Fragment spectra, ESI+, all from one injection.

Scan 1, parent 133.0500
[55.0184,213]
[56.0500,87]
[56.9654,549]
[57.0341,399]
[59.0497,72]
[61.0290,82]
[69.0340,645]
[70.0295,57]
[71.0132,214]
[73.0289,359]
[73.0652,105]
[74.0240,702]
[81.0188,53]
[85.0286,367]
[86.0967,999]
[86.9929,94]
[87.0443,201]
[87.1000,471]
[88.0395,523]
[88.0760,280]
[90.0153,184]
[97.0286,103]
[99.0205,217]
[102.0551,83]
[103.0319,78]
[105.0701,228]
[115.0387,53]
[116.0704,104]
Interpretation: Mass differences fit 2 H2O to 97.0286, CH2O2 to 87.0443, C2H4O2 to 73.0289, CH2O2 + H2O to 69.0340. By mass alone: 115.0387 C5H7O3+, 88.0395 C3H6NO2+, 87.0443 C4H7O2+, 85.0286 C4H5O2+, 74.0240 C2H4NO2+, 73.0652 C4H9O+, 73.0289 C3H5O2+, 71.0132 C3H3O2+, 70.0295 C3H4NO+, 69.0340 C4H5O+, 61.0290 C2H5O2+, 59.0497 C3H7O+, 57.0341 C3H5O+, 56.0500 C3H6N+, 55.0184 C3H3O+. RT 102 s.

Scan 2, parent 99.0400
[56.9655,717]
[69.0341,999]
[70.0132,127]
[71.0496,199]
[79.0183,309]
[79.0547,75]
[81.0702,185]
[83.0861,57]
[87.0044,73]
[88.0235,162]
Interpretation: No annotation. RT 102 s.

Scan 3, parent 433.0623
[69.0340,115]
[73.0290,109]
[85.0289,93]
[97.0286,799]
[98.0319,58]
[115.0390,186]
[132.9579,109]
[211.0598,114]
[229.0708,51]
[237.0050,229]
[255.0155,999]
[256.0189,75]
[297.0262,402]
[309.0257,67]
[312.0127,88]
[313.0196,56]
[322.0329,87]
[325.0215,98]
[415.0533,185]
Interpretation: Mass differences fit H2O to 415.0533. By mass alone: 115.0390 C5H7O3+, 97.0286 C5H5O2+, 85.0289 C4H5O2+, 73.0290 C3H5O2+, 69.0340 C4H5O+. Ranked ion formulas (unconfirmed): C18H17N4O5S2+ (score 0.14, explains 97%). RT 102 s.

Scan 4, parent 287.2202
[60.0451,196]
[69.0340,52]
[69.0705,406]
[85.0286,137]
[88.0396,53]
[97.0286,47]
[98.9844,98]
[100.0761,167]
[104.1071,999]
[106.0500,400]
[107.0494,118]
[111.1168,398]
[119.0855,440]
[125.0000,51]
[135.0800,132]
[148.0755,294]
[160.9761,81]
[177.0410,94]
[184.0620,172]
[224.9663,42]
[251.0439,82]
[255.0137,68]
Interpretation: Best ion formula, uncertain: C16H31O4+. This scan alone may not settle the call. Some main peaks are unassigned, so the spectrum may be mixed. RT 103 s.

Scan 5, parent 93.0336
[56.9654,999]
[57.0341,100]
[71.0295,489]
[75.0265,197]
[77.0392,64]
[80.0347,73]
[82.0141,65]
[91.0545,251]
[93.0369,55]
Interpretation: Best ion formula, uncertain: C6H5O+. This ion alone may not settle the call. Some main peaks are unassigned, so the spectrum may be mixed. RT 104 s.

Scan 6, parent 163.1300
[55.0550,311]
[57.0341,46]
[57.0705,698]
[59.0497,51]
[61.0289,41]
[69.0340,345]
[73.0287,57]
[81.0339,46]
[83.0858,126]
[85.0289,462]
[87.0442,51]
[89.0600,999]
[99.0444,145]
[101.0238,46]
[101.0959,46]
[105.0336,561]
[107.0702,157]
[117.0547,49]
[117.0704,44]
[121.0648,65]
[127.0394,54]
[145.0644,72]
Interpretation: By mass alone: 89.0600 C4H9O2+. RT 105 s.

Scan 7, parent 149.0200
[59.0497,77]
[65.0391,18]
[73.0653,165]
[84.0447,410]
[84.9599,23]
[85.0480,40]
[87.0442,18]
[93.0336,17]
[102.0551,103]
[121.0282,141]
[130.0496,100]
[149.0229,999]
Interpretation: Not annotated. RT 105 s.

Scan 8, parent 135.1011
[57.0342,85] C3H5O+ loss of C3H10O2
[59.0498,48] C3H7O+ loss of C3H8O2
[69.0341,175] C4H5O+ loss of C2H10O2
[73.0653,999] C4H9O+ (*CCOCC)
[89.0600,231] C4H9O2+ loss of C2H6O
Interpretation: Likely 2-(2-Ethoxyethoxy)ethanol, CCOCCOCCO (C6H14O3, [M+H]+). Class: Organooxygen compounds. RT 108 s.
Structure candidates for C6H14O3 [M+H]+, most likely first: 0.77 2-(2-Ethoxyethoxy)ethanol, CCOCCOCCO; 0.23 other

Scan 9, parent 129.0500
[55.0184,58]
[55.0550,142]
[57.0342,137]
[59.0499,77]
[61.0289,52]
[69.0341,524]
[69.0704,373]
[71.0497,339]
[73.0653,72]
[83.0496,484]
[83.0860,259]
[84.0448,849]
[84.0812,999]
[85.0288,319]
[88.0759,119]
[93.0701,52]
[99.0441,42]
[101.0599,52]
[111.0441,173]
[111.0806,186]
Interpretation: By mass alone: 69.0704 C5H9+, 61.0289 C2H5O2+, 55.0550 C4H7+. RT 109 s.

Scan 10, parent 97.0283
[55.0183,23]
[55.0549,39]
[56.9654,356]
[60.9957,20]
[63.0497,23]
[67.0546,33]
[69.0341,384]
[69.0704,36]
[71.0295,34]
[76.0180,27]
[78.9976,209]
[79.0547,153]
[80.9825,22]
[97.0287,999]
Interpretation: Best ion formula, uncertain: C5H5O2+. RT 109 s.

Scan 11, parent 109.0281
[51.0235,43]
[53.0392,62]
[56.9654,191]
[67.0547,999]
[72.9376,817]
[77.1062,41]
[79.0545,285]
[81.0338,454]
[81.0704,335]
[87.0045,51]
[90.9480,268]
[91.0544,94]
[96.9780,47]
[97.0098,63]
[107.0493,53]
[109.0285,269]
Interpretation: Composition C6H5O2+; not identified further. Some main peaks are unassigned, so the spectrum may be mixed. RT 109 s.

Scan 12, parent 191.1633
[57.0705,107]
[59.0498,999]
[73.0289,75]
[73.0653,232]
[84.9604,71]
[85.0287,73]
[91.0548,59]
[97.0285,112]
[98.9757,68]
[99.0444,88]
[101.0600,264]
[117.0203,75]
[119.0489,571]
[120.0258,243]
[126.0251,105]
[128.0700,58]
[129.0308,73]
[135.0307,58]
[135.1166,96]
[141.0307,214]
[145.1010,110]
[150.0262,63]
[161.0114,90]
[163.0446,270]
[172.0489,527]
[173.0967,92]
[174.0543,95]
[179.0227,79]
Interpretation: Best ion formula, uncertain: C10H23O3+. RT 110 s.

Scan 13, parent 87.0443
[56.9654,83]
[57.0342,116] C3H5O+ loss of CH2O
[59.0498,136] C3H7O+ loss of CO
[69.0340,999] C4H5O+ loss of H2O
[70.0657,49]
[75.0444,88]
[87.0444,699] C4H7O2+ (precursor)
Interpretation: Ion C4H7O2+, likely [M+H]+ of C4H6O2; structure open. RT 110 s.

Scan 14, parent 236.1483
[57.0342,12] C3H5O+ loss of C7H17NO4
[59.0497,14] C3H7O+ loss of C7H15NO4
[74.0969,15] C4H12N+ loss of C6H10O5
[76.0366,14]
[89.0488,16]
[89.0603,31] C4H9O2+ loss of C6H13NO3
[98.9755,21]
[101.0598,32] C5H9O2+ loss of C5H13NO3
[105.0337,17] C7H5O+ loss of C3H17NO4
[115.8902,19]
[118.0862,195] C5H12NO2+ loss of C5H10O3
[131.0017,22]
[132.9579,18]
[152.1299,14]
[159.0649,214] C7H11O4+ loss of C3H11NO
[179.1060,19]
[190.9850,19]
[191.0224,39]
[194.9946,31]
[197.9361,16]
[209.0315,31]
[236.1485,999] C10H22NO5+ (precursor)
Interpretation: Ion C10H22NO5+, likely [M]+ of C10H22NO5; structure open. This scan alone may not settle the call. RT 111 s.
Structure candidates for C10H22NO5 [M]+, most likely first: 0.16 C[N+](C)(C)CC(=O)OCC(CO)(CO)CO (in silico); 0.84 other

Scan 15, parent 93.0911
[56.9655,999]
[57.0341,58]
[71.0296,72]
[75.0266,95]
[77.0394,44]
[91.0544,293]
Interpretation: Unknown. RT 111 s.

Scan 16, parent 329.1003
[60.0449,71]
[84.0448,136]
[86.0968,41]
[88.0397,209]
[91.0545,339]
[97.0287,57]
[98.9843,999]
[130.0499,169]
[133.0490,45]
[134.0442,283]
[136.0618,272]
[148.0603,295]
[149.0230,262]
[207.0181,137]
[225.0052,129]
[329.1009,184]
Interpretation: By mass alone: 130.0499 C5H8NO3+, 97.0287 C5H5O2+, 91.0545 C7H7+, 88.0397 C3H6NO2+, 84.0448 C4H6NO+, 60.0449 C2H6NO+. RT 112 s.

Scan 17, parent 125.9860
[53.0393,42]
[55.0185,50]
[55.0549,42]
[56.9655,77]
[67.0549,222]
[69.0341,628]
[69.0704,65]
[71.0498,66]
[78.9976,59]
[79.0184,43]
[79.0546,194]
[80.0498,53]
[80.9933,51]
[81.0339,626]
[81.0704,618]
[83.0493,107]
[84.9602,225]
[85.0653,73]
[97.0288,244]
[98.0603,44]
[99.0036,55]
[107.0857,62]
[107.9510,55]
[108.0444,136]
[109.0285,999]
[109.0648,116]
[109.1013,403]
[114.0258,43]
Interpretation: Unassigned. RT 112 s.

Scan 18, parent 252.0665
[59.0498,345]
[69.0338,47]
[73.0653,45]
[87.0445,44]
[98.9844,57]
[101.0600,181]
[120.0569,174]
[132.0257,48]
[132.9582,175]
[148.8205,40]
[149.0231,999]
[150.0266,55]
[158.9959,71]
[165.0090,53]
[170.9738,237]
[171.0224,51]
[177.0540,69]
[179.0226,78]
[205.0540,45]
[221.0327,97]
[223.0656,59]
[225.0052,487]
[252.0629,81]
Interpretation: By mass alone: 101.0600 C5H9O2+, 59.0498 C3H7O+. RT 112 s.

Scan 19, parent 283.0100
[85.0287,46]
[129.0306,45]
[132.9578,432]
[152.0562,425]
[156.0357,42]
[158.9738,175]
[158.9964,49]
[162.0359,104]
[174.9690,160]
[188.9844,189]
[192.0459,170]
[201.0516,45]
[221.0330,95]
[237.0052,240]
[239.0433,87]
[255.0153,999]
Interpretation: Reads as inorganic or metal-containing ion. This scan alone may not settle the call. RT 113 s.

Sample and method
Organisms in the study include: Bacteria, Fungi
MS platform: Q Exactive Plus
Preparation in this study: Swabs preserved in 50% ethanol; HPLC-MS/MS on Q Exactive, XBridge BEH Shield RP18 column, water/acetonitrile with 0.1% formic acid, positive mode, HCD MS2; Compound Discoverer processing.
Material: building material coupon swab
Setting: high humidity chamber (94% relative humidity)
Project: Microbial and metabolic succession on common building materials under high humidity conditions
Keywords: metabolomics, built environment
